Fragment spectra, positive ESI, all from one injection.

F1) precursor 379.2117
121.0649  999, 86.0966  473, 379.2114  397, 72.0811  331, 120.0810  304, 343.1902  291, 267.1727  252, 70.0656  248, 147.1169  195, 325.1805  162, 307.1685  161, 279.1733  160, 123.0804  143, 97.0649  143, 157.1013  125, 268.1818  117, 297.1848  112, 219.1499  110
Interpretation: Mass differences fit 2 H2O to 343.1902, 3 H2O to 325.1805. Low-mass fragments fit 157.1013 C12H13+, 147.1169 C11H15+, 123.0804 C8H11O+, 121.0649 C8H9O+, 120.0810 C8H10N+, 97.0649 C6H9O+, 86.0966 C5H12N+, 72.0811 C4H10N+, 70.0656 C4H8N+. Possible markers: 120.0810 (phenylalanine immonium), 86.0966 (leucine or isoleucine immonium), 70.0656 (proline immonium). No formula scored well. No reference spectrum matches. RT = 3.3 min

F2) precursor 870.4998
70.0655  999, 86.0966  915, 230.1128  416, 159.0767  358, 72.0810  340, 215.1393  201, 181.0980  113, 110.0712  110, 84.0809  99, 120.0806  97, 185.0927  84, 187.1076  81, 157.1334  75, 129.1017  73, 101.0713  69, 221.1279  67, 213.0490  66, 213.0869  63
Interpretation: Low-mass fragments fit 159.0767 C6H11N2O3+, 157.1334 C8H17N2O+, 120.0806 C8H10N+, 110.0712 C5H8N3+, 101.0713 C4H9N2O+, 86.0966 C5H12N+, 84.0809 C5H10N+, 72.0810 C4H10N+, 70.0655 C4H8N+. Possible markers: 86.0966 (leucine or isoleucine immonium), 70.0655 (proline immonium). No formula scored well. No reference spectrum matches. RT = 3.3 min

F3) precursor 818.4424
159.0919  999 C10H11N2+, 373.1876  182, 86.0966  140 C5H12N+, 159.1115  127, 272.1761  125 C16H22N3O+, 187.0868  91 C11H11N2O+, 187.1079  89 C8H15N2O3+, 255.1490  65 C16H19N2O+, 70.0655  54 C4H8N+, 160.0954  49, 315.1657  47, 446.2609  44, 72.0811  39, 130.0652  37, 300.1714  36, 201.1237  34, 171.1127  31, 132.1022  27
Interpretation: Best ion formula, uncertain: C38H60N9O11+. RT = 3.4 min

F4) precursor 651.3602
341.1863  999 C20H25N2O3+, 311.1750  870 C19H23N2O2+, 359.1971  766 C20H27N2O4+, 264.1231  742 C14H18NO4+, 86.0966  671 C5H12N+, 369.1812  460 C21H25N2O4+, 116.0707  457 C5H10NO2+, 212.1283  452 C11H18NO3+, 339.1711  369 C20H23N2O3+, 70.0655  318 C4H8N+, 387.1919  313 C21H27N2O5+, 228.1023  276 C14H14NO2+, 229.1550  267 C11H21N2O3+, 120.0809  250 C8H10N+, 452.2556  230 C28H36O5+•, 482.2647  224 C24H38N2O8+•, 377.2079  195 C20H29N2O5+, 233.1653  193 C14H21N2O+
Interpretation: Best ion formula, uncertain: C32H51N4O10+. RT = 3.4 min

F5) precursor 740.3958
70.0655  999 C4H8N+, 86.0966  614 C5H12N+, 201.1239  540 C9H17N2O3+, 136.0760  415 C8H10NO+, 740.3951  313 C35H55N7NaO9+ (precursor), 229.1193  208, 72.0811  192 C4H10N+, 318.1295  188, 120.0807  117 C8H10N+, 84.0810  108 C5H10N+, 215.1401  104, 538.2977  104, 84.0446  103 C4H6NO+, 157.0974  100 C7H13N2O2+, 101.0715  96 C4H9N2O+, 71.0688  61, 425.2179  57, 183.1488  55 C10H19N2O+
Interpretation: Best ion formula, uncertain: C35H55N7NaO9+. This ion alone may not settle the call. RT = 3.3 min

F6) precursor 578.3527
578.3538  999 C27H49N5NaO7+ (precursor), 86.0967  565 C5H12N+, 421.2426  473 C19H34N4NaO5+ (C8H15NO2 lost), 465.2692  414 C21H38N4NaO6+ (C6H11NO lost), 70.0656  317 C4H8N+, 324.1902  261 C14H27N3NaO4+, 534.3304  165, 72.0812  131 C4H10N+, 211.1057  127 C8H16N2NaO3+, 120.0812  124 C8H10N+, 278.1845  109 C13H25N3NaO2+, 368.2151  104, 228.1339  91 C10H18N3O3+, 84.0809  77 C5H10N+, 251.1374  72 C11H20N2NaO3+, 322.2126  63 C17H28N3O3+, 110.0715  61 C5H8N3+, 84.0446  56 C4H6NO+
Interpretation: Likely formula C27H49N5O7 ([M+Na]+, ion C27H49N5NaO7+). RT = 3.5 min

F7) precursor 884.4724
70.0655  999 C4H8N+, 86.0966  623 C5H12N+, 343.1982  599, 157.1336  434 C8H17N2O+, 212.1044  298 C11H16O4+•, 185.1284  290 C9H17N2O2+, 72.0810  182 C4H10N+, 246.1444  172 C10H20N3O4+, 197.1289  133 C10H17N2O2+, 229.1181  128 C10H17N2O4+, 120.0810  81 C8H10N+, 213.0868  70 C9H13N2O4+, 102.0552  65 C4H8NO2+, 215.1394  61 C10H19N2O3+, 84.0811  60 C5H10N+, 280.1658  59 C14H22N3O3+, 141.0660  57 C6H9N2O2+, 155.0820  54 C7H11N2O2+
Interpretation: Likely formula C39H65N9O14 ([M+H]+, ion C39H66N9O14+). RT = 3.4 min

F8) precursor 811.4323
86.0965  999 C5H12N+, 70.0655  989 C4H8N+, 811.4342  946 C38H60N8NaO10+ (precursor), 496.2515  503, 312.1683  477 C16H23N3NaO2+, 72.0812  410 C4H10N+, 120.0807  298 C8H10N+, 609.3391  279, 494.2563  270, 708.4057  241 C35H55N7NaO7+ (C3H5NO3 lost), 84.0809  217 C5H10N+, 155.0815  126 C7H11N2O2+, 136.0757  125 C8H10NO+, 129.1022  108, 110.0712  100 C5H8N3+, 215.1395  92 C10H19N2O3+, 524.2431  86 C20H35N7NaO8+, 292.1638  82 C13H23N3NaO3+
Interpretation: Likely formula C38H60N8O10 ([M+Na]+, ion C38H60N8NaO10+). Class: Polypeptides. This ion alone may not settle the call. RT = 3.5 min

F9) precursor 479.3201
86.0966  999 C5H12N+, 479.3233  935 C23H44N4NaO5+ (precursor), 126.0221  718, 366.2372  665 C17H33N3NaO4+ (C6H11NO lost), 70.0655  518 C4H8N+, 120.0810  395 C8H10N+, 253.1527  315 C11H22N2NaO3+, 72.0812  221 C4H10N+, 84.0812  134 C5H10N+, 173.1292  76 C8H17N2O2+, 110.0714  73 C5H8N3+, 320.2318  73 C16H31N3NaO2+ (C7H13NO3 lost), 154.0842  72 C6H13NNaO2+, 208.0646  65, 279.1713  62 C15H23N2O3+, 129.1025  60, 337.2538  57, 84.0449  56 C4H6NO+
Interpretation: Best ion formula, uncertain: C23H44N4NaO5+. RT = 3.5 min

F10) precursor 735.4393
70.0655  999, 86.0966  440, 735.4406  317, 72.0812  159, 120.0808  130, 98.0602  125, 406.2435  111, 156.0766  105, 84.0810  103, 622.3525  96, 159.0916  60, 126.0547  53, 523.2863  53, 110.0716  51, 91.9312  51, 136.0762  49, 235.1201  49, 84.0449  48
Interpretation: Low-mass fragments fit 159.0916 C10H11N2+, 156.0766 C6H10N3O2+, 126.0547 C6H8NO2+, 120.0808 C8H10N+, 110.0716 C5H8N3+, 98.0602 C5H8NO+, 86.0966 C5H12N+, 84.0810 C5H10N+, 72.0812 C4H10N+, 70.0655 C4H8N+. Possible markers: 86.0966 (leucine or isoleucine immonium), 70.0655 (proline immonium). Candidate ion formulas, none certain: C34H63N4O13+ (score 0.08, explains 92%). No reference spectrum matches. RT = 3.3 min

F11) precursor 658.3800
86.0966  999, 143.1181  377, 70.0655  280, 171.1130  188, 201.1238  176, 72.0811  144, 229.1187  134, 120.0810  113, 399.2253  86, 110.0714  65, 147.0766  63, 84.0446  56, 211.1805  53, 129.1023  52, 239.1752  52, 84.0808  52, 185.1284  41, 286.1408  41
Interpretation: Low-mass fragments fit 171.1130 C8H15N2O2+, 147.0766 C5H11N2O3+, 143.1181 C7H15N2O+, 120.0810 C8H10N+, 110.0714 C5H8N3+, 86.0966 C5H12N+, 84.0808 C5H10N+, 84.0446 C4H6NO+, 72.0811 C4H10N+, 70.0655 C4H8N+. Possible markers: 86.0966 (leucine or isoleucine immonium), 70.0655 (proline immonium). No formula scored well. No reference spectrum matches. RT = 3.3 min

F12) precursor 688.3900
86.0966  999 C5H12N+, 70.0655  530 C4H8N+, 173.1286  275 C8H17N2O2+, 101.0711  208 C4H9N2O+, 72.0811  166 C4H10N+, 84.0447  151 C4H6NO+, 201.1239  150 C9H17N2O3+, 244.0931  139 C9H14N3O5+, 84.0809  105 C5H10N+, 215.1395  102 C10H19N2O3+, 136.0758  100 C8H10NO+, 444.2088  92 C18H30N5O8+, 120.0809  88 C8H10N+, 110.0713  81 C5H8N3+, 243.1346  79, 129.1024  72, 199.1809  70 C11H23N2O+, 229.1546  68 C11H21N2O3+
Interpretation: Best ion formula, uncertain: C30H54N7O11+. A better scan would help confirm this. RT = 3.3 min

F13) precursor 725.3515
70.0655  999 C4H8N+, 86.0966  894 C5H12N+, 284.1244  775 C12H18N3O5+, 72.0811  390 C4H10N+, 213.0876  338, 136.0760  197 C8H10NO+, 185.0926  196 C8H13N2O3+, 84.0446  164 C4H6NO+, 120.0810  156 C8H10N+, 155.0820  144 C7H11N2O2+, 266.1140  82 C12H16N3O4+, 169.0974  73 C8H13N2O2+, 397.2076  70, 110.0711  64 C5H8N3+, 84.0812  63 C5H10N+, 101.0714  60 C4H9N2O+, 129.1026  53, 238.1220  49
Interpretation: Likely formula C36H48N6O10 ([M+H]+, ion C36H49N6O10+). RT = 3.4 min.
Structure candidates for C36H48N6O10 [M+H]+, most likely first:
  CCC(C)C(NC(=O)C(C)NC(=O)C1CCCN1C(=O)C(N)CC(=O)O)C(=O)NC(Cc1ccc(O)cc1)C(=O)NC(Cc1ccccc1)C(=O)O (in silico) (13%)
  not listed (87%)

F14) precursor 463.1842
463.1847  999 C24H28N2NaO6+ (precursor), 86.0966  648 C5H12N+, 70.0655  175 C4H8N+, 120.0810  173 C8H10N+, 126.0221  112, 84.0811  83 C5H10N+, 129.1023  77, 72.0810  55 C4H10N+, 110.0712  46, 87.0995  34, 84.0443  31 C4H6NO+, 159.1172  23, 319.2415  23, 185.1312  21, 74.0604  21, 199.1476  20, 448.1610  20, 199.0368  19
Interpretation: Tentatively Diferuloyl putrescine, COc1cc(C=CC(=O)NCCCCNC(=O)C=Cc2ccc(O)c(OC)c2)ccc1O (C24H28N2O6, [M+Na]+). RT = 3.5 min.
Structure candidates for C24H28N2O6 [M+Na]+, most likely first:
  Diferuloyl putrescine, COc1cc(C=CC(=O)NCCCCNC(=O)C=Cc2ccc(O)c(OC)c2)ccc1O (64%)
  COc1ccc(C=CC(=O)NCCCCNC(=O)C=Cc2ccc(OC)c(O)c2)cc1O (5%)
  not listed (31%)

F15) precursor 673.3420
673.3436  999 C32H50N4NaO10+ (precursor), 86.0965  922 C5H12N+, 70.0655  895 C4H8N+, 511.2894  530 C26H40N4NaO5+ (C6H10O5 lost), 553.3020  413, 319.1634  352 C15H24N2NaO4+, 120.0810  290 C8H10N+, 72.0811  273 C4H10N+, 414.2364  237 C21H33N3NaO4+, 129.1023  195, 304.1152  190, 138.0531  160 C5H9NNaO2+, 84.0811  150 C5H10N+, 184.0733  146 C10H11NNaO+, 301.1526  134 C15H22N2NaO3+, 364.2219  129 C17H31N3NaO4+, 637.3234  127, 110.0714  122 C5H8N3+
Interpretation: Best ion formula, uncertain: C32H50N4NaO10+. RT = 3.4 min

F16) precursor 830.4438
70.0654  999 C4H8N+, 86.0966  537 C5H12N+, 183.1497  459 C10H19N2O+, 211.1444  425 C11H19N2O2+, 120.0809  226 C8H10N+, 72.0811  197 C4H10N+, 197.1283  169 C10H17N2O2+, 326.2096  162 C17H24N7+, 116.0708  159 C5H10NO2+, 202.0821  150 C7H12N3O4+, 259.1043  128 C9H15N4O5+, 229.1555  126 C11H21N2O3+, 84.0449  70 C4H6NO+, 155.0817  64 C7H11N2O2+, 110.0711  60 C5H8N3+, 169.1336  57 C9H17N2O+, 199.1077  57 C9H15N2O3+, 129.1018  46
Interpretation: Best ion formula, uncertain: C39H60N9O11+. A better scan would help confirm this. RT = 3.4 min

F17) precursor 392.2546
86.0966  999 C5H12N+, 199.1807  301 C11H23N2O+ (C10H11NO3 lost), 120.0809  223 C8H10N+, 70.0655  93 C4H8N+, 227.1755  88 C12H23N2O2+ (C9H11NO2 lost), 233.1644  65 C14H21N2O+ (C7H13NO3 lost), 279.1696  52 C15H23N2O3+ (C6H11NO lost), 72.0811  38, 166.0863  36, 110.0714  29, 87.0999  28, 261.1596  27, 129.1020  27
Interpretation: Tentatively Leu-Ile-Phe, CCC(C)C(NC(=O)C(N)CC(C)C)C(=O)NC(Cc1ccccc1)C(=O)O or a related isomer (C21H33N3O4, [M+H]+). Class: Polypeptides. RT = 3.3 min.
Structure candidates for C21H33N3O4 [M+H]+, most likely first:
  Leu-Leu-Phe, CC(C)CC(N)C(=O)NC(CC(C)C)C(=O)NC(Cc1ccccc1)C(=O)O (14%)
  Ile-Leu-Phe, CCC(C)C(N)C(=O)NC(CC(C)C)C(=O)NC(Cc1ccccc1)C(=O)O (5%)
  Ile-Ile-Phe, CCC(C)C(N)C(=O)NC(C(=O)NC(Cc1ccccc1)C(=O)O)C(C)CC (4%)
  Leu-Ile-Phe, CCC(C)C(NC(=O)C(N)CC(C)C)C(=O)NC(Cc1ccccc1)C(=O)O (3%)
  not listed (74%)

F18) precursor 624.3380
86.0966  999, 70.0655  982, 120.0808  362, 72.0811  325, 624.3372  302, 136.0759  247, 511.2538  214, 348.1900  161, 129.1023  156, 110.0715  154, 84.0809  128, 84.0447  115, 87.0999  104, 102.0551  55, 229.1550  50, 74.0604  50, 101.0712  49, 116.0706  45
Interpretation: Low-mass fragments fit 136.0759 C8H10NO+, 120.0808 C8H10N+, 110.0715 C5H8N3+, 102.0551 C4H8NO2+, 86.0966 C5H12N+, 84.0809 C5H10N+, 84.0447 C4H6NO+, 74.0604 C3H8NO+, 72.0811 C4H10N+, 70.0655 C4H8N+. Possible markers: 136.0759 (tyrosine immonium), 120.0808 (phenylalanine immonium), 110.0715 (histidine immonium). No formula scored well. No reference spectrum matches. RT = 3.3 min

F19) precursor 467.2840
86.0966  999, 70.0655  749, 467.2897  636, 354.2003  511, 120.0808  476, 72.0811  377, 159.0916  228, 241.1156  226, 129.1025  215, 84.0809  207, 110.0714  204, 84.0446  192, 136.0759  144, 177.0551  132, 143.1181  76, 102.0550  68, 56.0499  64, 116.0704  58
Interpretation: Low-mass fragments fit 159.0916 C10H11N2+, 143.1181 C7H15N2O+, 136.0759 C8H10NO+, 120.0808 C8H10N+, 116.0704 C5H10NO2+, 110.0714 C5H8N3+, 102.0550 C4H8NO2+, 86.0966 C5H12N+, 84.0809 C5H10N+, 84.0446 C4H6NO+, 72.0811 C4H10N+, 70.0655 C4H8N+, 56.0499 C3H6N+. Possible markers: 159.0916 (tryptophan immonium), 120.0808 (phenylalanine immonium), 110.0714 (histidine immonium). No formula scored well. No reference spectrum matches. RT = 3.3 min

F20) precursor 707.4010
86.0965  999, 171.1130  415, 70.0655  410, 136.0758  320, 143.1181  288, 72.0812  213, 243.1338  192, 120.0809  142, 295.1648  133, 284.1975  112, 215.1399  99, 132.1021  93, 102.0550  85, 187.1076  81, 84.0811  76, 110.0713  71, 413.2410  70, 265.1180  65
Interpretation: Low-mass fragments fit 171.1130 C8H15N2O2+, 143.1181 C7H15N2O+, 136.0758 C8H10NO+, 132.1021 C6H14NO2+, 120.0809 C8H10N+, 110.0713 C5H8N3+, 102.0550 C4H8NO2+, 86.0965 C5H12N+, 84.0811 C5H10N+, 72.0812 C4H10N+, 70.0655 C4H8N+. Possible markers: 136.0758 (tyrosine immonium), 86.0965 (leucine or isoleucine immonium), 70.0655 (proline immonium). No formula scored well. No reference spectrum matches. RT = 3.4 min

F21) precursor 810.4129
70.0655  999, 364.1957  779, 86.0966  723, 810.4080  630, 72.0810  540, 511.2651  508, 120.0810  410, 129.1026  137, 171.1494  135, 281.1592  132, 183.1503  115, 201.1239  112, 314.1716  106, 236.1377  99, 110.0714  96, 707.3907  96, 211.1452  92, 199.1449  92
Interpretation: Low-mass fragments fit 171.1494 C9H19N2O+, 120.0810 C8H10N+, 110.0714 C5H8N3+, 86.0966 C5H12N+, 72.0810 C4H10N+, 70.0655 C4H8N+. Possible markers: 120.0810 (phenylalanine immonium), 86.0966 (leucine or isoleucine immonium), 70.0655 (proline immonium). No formula scored well. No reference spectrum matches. RT = 3.4 min

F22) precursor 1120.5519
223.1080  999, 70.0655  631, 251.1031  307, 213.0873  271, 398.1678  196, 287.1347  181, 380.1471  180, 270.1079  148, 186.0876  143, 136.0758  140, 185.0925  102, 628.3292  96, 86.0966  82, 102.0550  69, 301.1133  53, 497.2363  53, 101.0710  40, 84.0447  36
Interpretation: Low-mass fragments fit 136.0758 C8H10NO+, 102.0550 C4H8NO2+, 86.0966 C5H12N+, 70.0655 C4H8N+. Possible markers: 70.0655 (proline immonium). No formula scored well. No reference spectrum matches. RT = 3.4 min

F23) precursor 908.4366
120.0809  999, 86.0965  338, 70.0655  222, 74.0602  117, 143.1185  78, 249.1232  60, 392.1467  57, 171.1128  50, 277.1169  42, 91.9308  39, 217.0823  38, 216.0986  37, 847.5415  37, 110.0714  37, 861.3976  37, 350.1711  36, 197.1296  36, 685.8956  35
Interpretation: Low-mass fragments fit 143.1185 C7H15N2O+, 120.0809 C8H10N+, 86.0965 C5H12N+, 74.0602 C3H8NO+, 70.0655 C4H8N+. Possible markers: 120.0809 (phenylalanine immonium), 86.0965 (leucine or isoleucine immonium), 70.0655 (proline immonium). No formula scored well. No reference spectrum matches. RT = 3.4 min

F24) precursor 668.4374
70.0655  999 C4H8N+, 86.0966  697 C5H12N+, 212.1031  579, 136.0759  232 C8H10NO+, 226.1193  229 C12H18O4+•, 72.0811  227 C4H10N+, 325.1872  158 C14H29O8+, 442.2674  139, 169.0969  130, 120.0805  123 C8H10N+, 115.0866  108, 183.1487  100, 141.1023  98, 211.1445  91, 110.0714  85, 456.2806  79 C20H42NO10+, 74.0604  70 C3H8NO+, 200.1395  68
Interpretation: Best ion formula, uncertain: C36H62NO10+. The call may need more than this one scan. RT = 3.3 min

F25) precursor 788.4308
86.0966  999 C5H12N+, 70.0655  458 C4H8N+, 101.0711  332 C4H9N2O+, 169.1338  319 C9H17N2O+, 272.1604  312 C12H22N3O4+, 242.1501  274 C11H20N3O3+, 197.1287  201 C10H17N2O2+, 84.0446  169 C4H6NO+, 231.1131  167 C13H15N2O2+, 276.1343  138 C14H18N3O3+, 120.0809  137 C8H10N+, 419.2309  128, 72.0811  115 C4H10N+, 143.1180  111 C7H15N2O+, 517.2771  110, 171.1131  93 C8H15N2O2+, 259.1770  78 C11H23N4O3+, 370.2090  77
Interpretation: Likely formula C37H57N9O10 ([M+H]+, ion C37H58N9O10+). RT = 3.4 min

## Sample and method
Source: Mus musculus
Acquired on: Q Exactive
Method: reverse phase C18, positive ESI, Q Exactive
Extract: methanol-water (1:1)
Material: jejunum
Data set: ABX 3D Mouse Plates 1-16
Keywords: 3DMouse
